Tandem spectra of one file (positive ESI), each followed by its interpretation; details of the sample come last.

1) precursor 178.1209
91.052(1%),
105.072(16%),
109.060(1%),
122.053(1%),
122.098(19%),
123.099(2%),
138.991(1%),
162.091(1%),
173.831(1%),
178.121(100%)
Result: Composition C11H16NO+; not identified further. This scan alone may not settle the call. Retention 3.4 min.

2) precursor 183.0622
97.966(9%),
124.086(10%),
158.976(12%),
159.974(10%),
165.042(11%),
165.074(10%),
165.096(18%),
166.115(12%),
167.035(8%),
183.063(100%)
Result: Ion formula probably C7H12NaO4+. Another ion of the same compound would help confirm this. Retention 2.1 min.

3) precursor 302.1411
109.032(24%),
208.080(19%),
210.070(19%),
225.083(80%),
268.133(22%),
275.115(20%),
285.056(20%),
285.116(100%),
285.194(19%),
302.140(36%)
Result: Ion formula probably C17H20NO4+. This scan alone may not settle the call. Retention 2.3 min.

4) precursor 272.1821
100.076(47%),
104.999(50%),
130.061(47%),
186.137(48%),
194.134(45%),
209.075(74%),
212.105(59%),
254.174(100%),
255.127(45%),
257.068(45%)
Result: Neutral losses: H2O to 254.174, C6H6 to 194.134. No formula scored well. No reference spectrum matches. Retention 3.4 min.

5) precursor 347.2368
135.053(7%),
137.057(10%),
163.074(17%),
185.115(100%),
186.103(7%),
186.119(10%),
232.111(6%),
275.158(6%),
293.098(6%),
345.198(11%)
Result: Composition C16H36NaO6+; not identified further. This scan alone may not settle the call. Retention 3.0 min.
Assigned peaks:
m/z 185.115 C8H18NaO3+

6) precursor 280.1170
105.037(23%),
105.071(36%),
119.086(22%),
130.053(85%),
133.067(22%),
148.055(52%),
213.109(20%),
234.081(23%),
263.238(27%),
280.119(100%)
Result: Ion formula probably C14H18NO5+. This scan alone may not settle the call. Retention 2.8 min.

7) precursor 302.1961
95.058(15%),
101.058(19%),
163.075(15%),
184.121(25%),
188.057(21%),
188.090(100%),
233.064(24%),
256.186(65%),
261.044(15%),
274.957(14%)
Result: No formula scored well. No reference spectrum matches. Retention 3.4 min.

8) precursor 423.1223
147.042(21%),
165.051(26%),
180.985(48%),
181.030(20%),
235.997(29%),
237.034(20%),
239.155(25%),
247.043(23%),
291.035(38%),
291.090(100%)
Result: Composition C20H23O10+; not identified further. This scan alone may not settle the call. Some main peaks are unassigned, so the spectrum may be mixed. Retention 1.7 min.

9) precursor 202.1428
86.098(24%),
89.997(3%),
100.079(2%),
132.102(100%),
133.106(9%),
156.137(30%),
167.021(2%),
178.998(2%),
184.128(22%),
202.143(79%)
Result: Likely formula C10H19NO3 ([M+H]+, ion C10H20NO3+). Likely class: Carboxylic acids and derivatives. This scan alone may not settle the call. Retention 3.2 min.
Assigned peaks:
m/z 86.098 C5H12N+
m/z 132.102 C6H14NO2+ (loss of C4H6O)
m/z 202.143 C10H20NO3+ (precursor)
Chance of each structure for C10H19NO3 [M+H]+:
0.10 C4:0 N-Acyl Leucine, CCCC(=O)NC(CC(C)C)C(=O)O
0.90 other

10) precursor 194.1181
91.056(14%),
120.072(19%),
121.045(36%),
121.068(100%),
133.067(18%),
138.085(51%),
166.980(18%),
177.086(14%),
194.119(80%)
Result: Ion formula probably C11H16NO2+. Some main peaks are unassigned, so the spectrum may be mixed. Retention 2.5 min.

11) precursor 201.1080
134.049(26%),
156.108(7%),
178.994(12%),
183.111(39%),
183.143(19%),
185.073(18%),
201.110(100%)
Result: Ion formula probably C8H18NaO4+. Another ion of the same compound would help confirm this. Retention 2.1 min.

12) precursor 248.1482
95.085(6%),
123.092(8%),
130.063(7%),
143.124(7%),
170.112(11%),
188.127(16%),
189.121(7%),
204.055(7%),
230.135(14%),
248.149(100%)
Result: Ion formula probably C11H22NO5+. The call may need more than this one scan. Retention 2.2 min.

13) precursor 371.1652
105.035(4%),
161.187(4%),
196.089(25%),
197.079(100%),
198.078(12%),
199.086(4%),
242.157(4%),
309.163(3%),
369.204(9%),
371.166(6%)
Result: Ion formula probably C16H28NaO8+. Another ion of the same compound would help confirm this. Retention 2.6 min.
Assigned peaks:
m/z 105.035 C7H5O+
m/z 371.166 C16H28NaO8+ (precursor)

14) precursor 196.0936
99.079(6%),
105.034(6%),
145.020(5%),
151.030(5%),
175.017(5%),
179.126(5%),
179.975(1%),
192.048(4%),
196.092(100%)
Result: Composition C8H15NNaO3+; not identified further. Another ion of the same compound would help confirm this. Retention 2.1 min.

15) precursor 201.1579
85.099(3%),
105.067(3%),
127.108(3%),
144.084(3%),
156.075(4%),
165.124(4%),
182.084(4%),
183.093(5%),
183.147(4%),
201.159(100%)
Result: Neutral losses: H2O to 183.147. No formula scored well. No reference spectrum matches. Retention 2.4 min.

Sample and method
Source: Homo sapiens
MS platform: maXis
Preparation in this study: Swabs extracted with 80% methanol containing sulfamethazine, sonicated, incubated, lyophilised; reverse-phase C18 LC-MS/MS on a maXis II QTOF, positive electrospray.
Treatment: decomposition of donor body outdoors
Method: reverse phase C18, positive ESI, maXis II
Extract: 80% methanol
Clinical group: deceased
Material: skin swab
Data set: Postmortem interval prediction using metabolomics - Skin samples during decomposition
